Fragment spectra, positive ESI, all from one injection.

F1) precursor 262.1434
138.0553 999 C7H8NO2+ (loss of C8H12O)
244.0973 226
70.0659 103 C4H8N+ (loss of C11H12O3)
198.1323 83
262.1411 81
137.0797 53
125.0603 50 C7H9O2+ (loss of C8H11NO)
136.0762 42 C8H10NO+ (loss of C7H10O2)
71.0692 33
139.0588 30
Which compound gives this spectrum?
Best ion formula, uncertain: C15H20NO3+. Retention time: 6.8 min.

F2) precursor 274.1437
91.0549 999 C7H7+ (loss of C9H13NO3)
198.0918 954 C13H12NO+ (loss of C3H8O2)
274.1436 934 precursor
212.1076 746 C14H14NO+ (loss of C2H6O2)
256.0960 462
228.1029 264 C14H14NO2+ (loss of C2H6O)
210.0927 208 C14H12NO+ (loss of C2H8O2)
226.0870 173 C14H12NO2+ (loss of C2H8O)
70.0659 161 C4H8N+
166.0503 159 C8H8NO3+ (loss of C8H12)
Identity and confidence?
Likely formula C16H19NO3 ([M+H]+, ion C16H20NO3+). Retention time: 6.8 min.

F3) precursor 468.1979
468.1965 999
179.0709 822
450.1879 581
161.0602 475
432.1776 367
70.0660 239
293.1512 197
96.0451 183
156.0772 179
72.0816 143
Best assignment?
Tentative formulas, best first: C21H30N3O9+ (score 0.71, explains 97%). If right, neutral C21H29N3O9, [M+H]+. Assuming C21H30N3O9+: peaks explained: 450.1879 C21H28N3O8+, 432.1776 C21H26N3O7+, 293.1512 C15H21N2O4+, 179.0709 C10H11O3+, 161.0602 C10H9O2+, 156.0772 C6H10N3O2+, 96.0451 C5H6NO+, 72.0816 C4H10N+, 70.0660 C4H8N+. Retention time: 6.8 min.

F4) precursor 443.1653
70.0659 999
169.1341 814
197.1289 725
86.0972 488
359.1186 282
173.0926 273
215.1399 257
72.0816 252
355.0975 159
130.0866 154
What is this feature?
Tentative formulas, best first: C19H27N2O10+ (score 0.71, explains 84%). If right, neutral C19H26N2O10, [M+H]+. Assuming C19H27N2O10+: peaks explained: 215.1399 C10H19N2O3+, 197.1289 C10H17N2O2+, 173.0926 C7H13N2O3+, 169.1341 C9H17N2O+, 130.0866 C6H12NO2+, 86.0972 C5H12N+, 72.0816 C4H10N+, 70.0659 C4H8N+. Retention time: 6.8 min.

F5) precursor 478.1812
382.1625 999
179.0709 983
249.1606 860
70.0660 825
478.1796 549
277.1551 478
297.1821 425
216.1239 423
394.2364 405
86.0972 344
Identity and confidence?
Tentative formulas, best first: C22H28N3O9+ (score 0.17, explains 91%). By mass alone: 86.0972 C5H12N+, 70.0660 C4H8N+. Often a marker: 86.0972 (leucine or isoleucine immonium), 70.0660 (proline immonium); isomers are possible. Retention time: 6.7 min.

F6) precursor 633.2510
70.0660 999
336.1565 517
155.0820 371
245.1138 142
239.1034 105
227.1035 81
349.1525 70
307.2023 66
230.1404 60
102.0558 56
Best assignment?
By mass alone: 155.0820 C7H11N2O2+, 102.0558 C4H8NO2+, 70.0660 C4H8N+. Often a marker: 70.0660 (proline immonium); isomers are possible. Retention time: 6.8 min.

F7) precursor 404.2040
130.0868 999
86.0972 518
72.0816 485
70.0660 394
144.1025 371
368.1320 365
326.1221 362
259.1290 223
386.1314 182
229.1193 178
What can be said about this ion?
By mass alone: 144.1025 C7H14NO2+, 130.0868 C6H12NO2+, 86.0972 C5H12N+, 72.0816 C4H10N+, 70.0660 C4H8N+. Often a marker: 86.0972 (leucine or isoleucine immonium), 70.0660 (proline immonium); isomers are possible. Retention time: 6.8 min.

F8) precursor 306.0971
306.0974 999 precursor
177.0551 862 C10H9O3+ (loss of C5H7NO3)
288.1278 858
288.0877 535 C15H14NO5+ (loss of H2O)
260.0908 424
70.0659 350 C4H8N+
244.0979 235 C14H14NO3+ (loss of CH2O3)
102.0556 229 C4H8NO2+
96.0450 224 C5H6NO+
270.1247 209
Identity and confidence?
Best ion formula, uncertain: C15H16NO6+. Retention time: 6.8 min.

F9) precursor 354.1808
354.1831 999 precursor
259.1449 992 C15H19N2O2+ (loss of C5H5NO)
231.1502 136 C14H19N2O+ (loss of C6H5NO2)
84.0816 124 C5H10N+
175.0872 114 C10H11N2O+ (loss of C10H13NO2)
86.0973 111 C5H12N+
70.0660 78 C4H8N+
203.0823 69 C11H11N2O2+ (loss of C9H13NO)
96.0451 64 C5H6NO+
120.0815 62 C8H10N+
What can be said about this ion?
Best ion formula, uncertain: C20H24N3O3+. Retention time: 6.8 min.

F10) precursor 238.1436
142.0502 999 C6H8NO3+ (loss of C7H12)
114.0555 317 C5H8NO2+ (loss of C8H12O)
164.0711 188 C9H10NO2+ (loss of C4H10O)
192.0660 114
84.0451 110 C4H6NO+ (loss of C9H14O2)
143.0537 31
81.0342 30
170.0452 29
125.0239 29
177.0553 28
Which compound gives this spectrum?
Best ion formula, uncertain: C13H20NO3+. Retention time: 6.8 min.

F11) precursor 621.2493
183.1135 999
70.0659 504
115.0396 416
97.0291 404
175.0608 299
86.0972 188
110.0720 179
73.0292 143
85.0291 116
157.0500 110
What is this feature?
By mass alone: 115.0396 C5H7O3+, 110.0720 C5H8N3+, 97.0291 C5H5O2+, 86.0972 C5H12N+, 85.0291 C4H5O2+, 73.0292 C3H5O2+, 70.0659 C4H8N+. Often a marker: 110.0720 (histidine immonium), 86.0972 (leucine or isoleucine immonium), 70.0659 (proline immonium); isomers are possible. Retention time: 6.8 min.

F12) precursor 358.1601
197.1290 999 C10H17N2O2+ (loss of C5H7NO5)
134.0453 711 C4H8NO4+
86.0972 411 C5H12N+
70.0660 350 C4H8N+
88.0401 214 C3H6NO2+
129.0664 185 C5H9N2O2+
116.0712 161 C5H10NO2+
226.1081 157 C11H16NO4+ (loss of C4H8N2O3)
116.0348 155 C4H6NO3+
215.1399 109 C10H19N2O3+ (loss of C5H5NO4)
Annotation?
Likely formula C15H23N3O7 ([M+H]+, ion C15H24N3O7+). Retention time: 6.8 min.

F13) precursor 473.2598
70.0659 999 C4H8N+
86.0971 584 C5H12N+
241.1190 516 C11H17N2O4+
223.1084 444 C11H15N2O3+
455.1867 391
213.1236 378 C10H17N2O3+
72.0816 364 C4H10N+
110.0718 319 C5H8N3+
116.0712 310 C5H10NO2+
144.1022 236 C7H14NO2+
What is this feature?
Best ion formula, uncertain: C21H37N4O8+. Retention time: 6.8 min.

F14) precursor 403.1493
325.1192 999 C18H17N2O4+ (loss of C2H6O3)
367.1297 850 C20H19N2O5+ (loss of 2 H2O)
385.1405 520 C20H21N2O6+ (loss of H2O)
403.1516 499 precursor
144.1024 493 C7H14NO2+
86.0972 357 C5H12N+
72.0816 338 C4H10N+
349.1191 330 C20H17N2O4+ (loss of 3 H2O)
229.1194 271 C10H17N2O4+ (loss of C10H6O3)
70.0660 235 C4H8N+
What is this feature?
Likely formula C20H22N2O7 ([M+H]+, ion C20H23N2O7+). Retention time: 6.8 min.

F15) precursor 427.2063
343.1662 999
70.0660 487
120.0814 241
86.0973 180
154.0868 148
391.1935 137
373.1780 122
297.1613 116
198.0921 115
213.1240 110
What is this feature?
By mass alone: 154.0868 C8H12NO2+, 120.0814 C8H10N+, 86.0973 C5H12N+, 70.0660 C4H8N+. Often a marker: 120.0814 (phenylalanine immonium), 86.0973 (leucine or isoleucine immonium), 70.0660 (proline immonium); isomers are possible. Retention time: 6.7 min.

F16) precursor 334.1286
138.0555 999 C7H8NO2+ (loss of C10H12O4)
334.1319 902 precursor
228.0663 400 C13H10NO3+ (loss of C4H10O3)
137.0602 366 C8H9O2+ (loss of C9H11NO4)
200.0711 352 C12H10NO2+ (loss of C5H10O4)
70.0660 330 C4H8N+
177.1031 302
123.0445 292 C7H7O2+
245.1294 272
184.0765 270 C12H10NO+ (loss of C5H10O5)
What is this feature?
Best ion formula, uncertain: C17H20NO6+. Retention time: 6.8 min.

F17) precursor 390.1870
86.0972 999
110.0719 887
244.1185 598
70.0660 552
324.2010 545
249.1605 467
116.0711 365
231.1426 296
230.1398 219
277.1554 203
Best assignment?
Tentative formulas, best first: C16H28N3O8+ (score 0.31, explains 73%). By mass alone: 116.0711 C5H10NO2+, 110.0719 C5H8N3+, 86.0972 C5H12N+, 70.0660 C4H8N+. Often a marker: 110.0719 (histidine immonium), 86.0972 (leucine or isoleucine immonium), 70.0660 (proline immonium); isomers are possible. Retention time: 6.8 min.

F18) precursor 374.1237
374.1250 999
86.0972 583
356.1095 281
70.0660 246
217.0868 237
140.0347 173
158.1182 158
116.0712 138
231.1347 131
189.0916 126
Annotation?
By mass alone: 158.1182 C8H16NO2+, 140.0347 C6H6NO3+, 116.0712 C5H10NO2+, 86.0972 C5H12N+, 70.0660 C4H8N+. Often a marker: 86.0972 (leucine or isoleucine immonium), 70.0660 (proline immonium); isomers are possible. Retention time: 6.8 min.

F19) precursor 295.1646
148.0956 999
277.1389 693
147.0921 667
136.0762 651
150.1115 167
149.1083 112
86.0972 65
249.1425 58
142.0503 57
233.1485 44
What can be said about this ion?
Best ion formula, uncertain: C15H23N2O4+. This ion alone may not settle the call. Retention time: 6.8 min.

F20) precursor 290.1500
130.0866 999 C6H12NO2+ (loss of C9H8N2O)
131.0902 785
178.0982 503 C9H12N3O+ (loss of C6H8O2)
244.0972 377 C14H14NO3+ (loss of CH6N2)
161.0601 354 C10H9O2+ (loss of C5H11N3O)
248.0922 253
145.1059 241
144.1023 230 C7H14NO2+ (loss of C8H6N2O)
81.0342 182 C5H5O+
290.1467 176
What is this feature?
Best ion formula, uncertain: C15H20N3O3+. Retention time: 6.8 min.

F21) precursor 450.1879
179.0708 999 C10H11O3+
161.0602 445 C10H9O2+
450.1864 408 precursor
432.1782 226 C21H26N3O7+ (loss of H2O)
70.0659 72 C4H8N+
115.0548 68 C9H7+
133.0653 61 C9H9O+
310.1420 44 C14H20N3O5+ (loss of C7H8O3)
117.0704 43 C9H9+
86.0972 40
What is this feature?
Best ion formula, uncertain: C21H28N3O8+. A better scan would help confirm this. Retention time: 6.8 min.

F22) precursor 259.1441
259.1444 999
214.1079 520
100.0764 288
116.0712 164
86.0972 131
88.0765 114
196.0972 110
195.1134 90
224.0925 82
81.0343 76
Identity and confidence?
By mass alone: 116.0712 C5H10NO2+, 100.0764 C5H10NO+, 88.0765 C4H10NO+, 86.0972 C5H12N+, 81.0343 C5H5O+. Often a marker: 86.0972 (leucine or isoleucine immonium); isomers are possible. Retention time: 6.8 min.

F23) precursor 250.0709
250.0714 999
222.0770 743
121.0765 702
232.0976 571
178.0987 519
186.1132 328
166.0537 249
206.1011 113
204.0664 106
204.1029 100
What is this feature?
Best ion formula, uncertain: C12H12NO5+. This ion alone may not settle the call. Retention time: 6.8 min.

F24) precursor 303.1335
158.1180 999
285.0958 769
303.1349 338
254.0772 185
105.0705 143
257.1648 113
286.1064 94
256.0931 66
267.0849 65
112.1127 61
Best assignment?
Best ion formula, uncertain: C16H19N2O4+. A better scan would help confirm this. Retention time: 6.8 min.

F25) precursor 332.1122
102.0557 999 C4H8NO2+
173.0927 731
332.1150 588 precursor
86.0972 482 C5H12N+
70.0660 475 C4H8N+
254.1299 400
314.1457 353
72.0816 320 C4H10N+
187.0802 311
186.0764 291 C8H12NO4+ (loss of C9H6O2)
What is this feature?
Best ion formula, uncertain: C17H18NO6+. This ion alone may not settle the call. Retention time: 6.8 min.

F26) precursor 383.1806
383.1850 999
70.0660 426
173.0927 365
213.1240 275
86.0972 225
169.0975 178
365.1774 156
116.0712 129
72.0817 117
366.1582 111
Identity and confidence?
By mass alone: 173.0927 C7H13N2O3+, 169.0975 C8H13N2O2+, 116.0712 C5H10NO2+, 86.0972 C5H12N+, 72.0817 C4H10N+, 70.0660 C4H8N+. Often a marker: 86.0972 (leucine or isoleucine immonium), 70.0660 (proline immonium); isomers are possible. Retention time: 6.8 min.

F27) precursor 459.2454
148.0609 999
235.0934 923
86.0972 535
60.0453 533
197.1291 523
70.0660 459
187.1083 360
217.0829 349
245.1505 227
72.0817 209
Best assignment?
By mass alone: 86.0972 C5H12N+, 72.0817 C4H10N+, 70.0660 C4H8N+, 60.0453 C2H6NO+. Often a marker: 86.0972 (leucine or isoleucine immonium), 70.0660 (proline immonium); isomers are possible. Retention time: 6.7 min.

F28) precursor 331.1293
186.0767 999 C8H12NO4+ (loss of C9H7NO)
168.0662 444 C8H10NO3+ (loss of C9H9NO2)
313.1420 434
331.1310 379 precursor
285.1464 358
267.1349 310
70.0660 143 C4H8N+
253.1554 116
175.0874 100 C10H11N2O+ (loss of C7H8O4)
116.0712 86 C5H10NO2+
Which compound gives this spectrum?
Best ion formula, uncertain: C17H19N2O5+. Retention time: 6.8 min.

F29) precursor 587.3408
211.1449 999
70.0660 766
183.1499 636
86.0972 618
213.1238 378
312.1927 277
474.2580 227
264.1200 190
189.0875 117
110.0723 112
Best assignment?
By mass alone: 86.0972 C5H12N+, 70.0660 C4H8N+. Often a marker: 86.0972 (leucine or isoleucine immonium), 70.0660 (proline immonium); isomers are possible. Retention time: 6.8 min.

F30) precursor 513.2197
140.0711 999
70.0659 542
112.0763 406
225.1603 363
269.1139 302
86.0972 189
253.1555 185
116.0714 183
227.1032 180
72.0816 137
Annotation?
By mass alone: 140.0711 C7H10NO2+, 116.0714 C5H10NO2+, 112.0763 C6H10NO+, 86.0972 C5H12N+, 72.0816 C4H10N+, 70.0659 C4H8N+. Often a marker: 86.0972 (leucine or isoleucine immonium), 70.0659 (proline immonium); isomers are possible. Retention time: 6.8 min.

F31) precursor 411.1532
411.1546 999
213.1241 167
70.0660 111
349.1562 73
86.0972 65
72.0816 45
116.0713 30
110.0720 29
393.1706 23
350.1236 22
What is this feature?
By mass alone: 116.0713 C5H10NO2+, 110.0720 C5H8N3+, 86.0972 C5H12N+, 72.0816 C4H10N+, 70.0660 C4H8N+. Often a marker: 110.0720 (histidine immonium), 86.0972 (leucine or isoleucine immonium), 70.0660 (proline immonium); isomers are possible. Retention time: 6.8 min.

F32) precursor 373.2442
86.0972 999 C5H12N+
70.0660 317 C4H8N+
72.0816 281 C4H10N+
171.1135 206 C8H15N2O2+
203.1397 190 C9H19N2O3+ (loss of C8H14N2O2)
143.1186 142 C7H15N2O+
129.1028 138 C6H13N2O+
185.1294 129 C9H17N2O2+ (loss of C8H16N2O3)
356.1089 126
116.0713 121 C5H10NO2+
Which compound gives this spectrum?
Best ion formula, uncertain: C17H33N4O5+. Retention time: 6.8 min.

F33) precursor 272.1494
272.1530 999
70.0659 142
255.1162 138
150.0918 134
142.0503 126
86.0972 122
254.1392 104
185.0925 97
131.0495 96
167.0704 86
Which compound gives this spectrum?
Losses from the precursor: H2O to 254.1392. By mass alone: 150.0918 C9H12NO+, 142.0503 C6H8NO3+, 86.0972 C5H12N+, 70.0659 C4H8N+. Often a marker: 86.0972 (leucine or isoleucine immonium), 70.0659 (proline immonium); isomers are possible. Retention time: 6.8 min.

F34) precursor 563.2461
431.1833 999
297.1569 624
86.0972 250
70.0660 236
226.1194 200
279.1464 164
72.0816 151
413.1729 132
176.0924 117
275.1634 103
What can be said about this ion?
By mass alone: 86.0972 C5H12N+, 72.0816 C4H10N+, 70.0660 C4H8N+. Often a marker: 86.0972 (leucine or isoleucine immonium), 70.0660 (proline immonium); isomers are possible. Retention time: 6.8 min.

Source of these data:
Source given for the study: cereal vinegar sediment (food)
Mass spectrometer: Q Exactive HF-X
Sample metadata: extract: 80% methanol; method: positive mode, HSS T3, Q Exactive HF-X; material: cereal vinegar sediment
Dataset: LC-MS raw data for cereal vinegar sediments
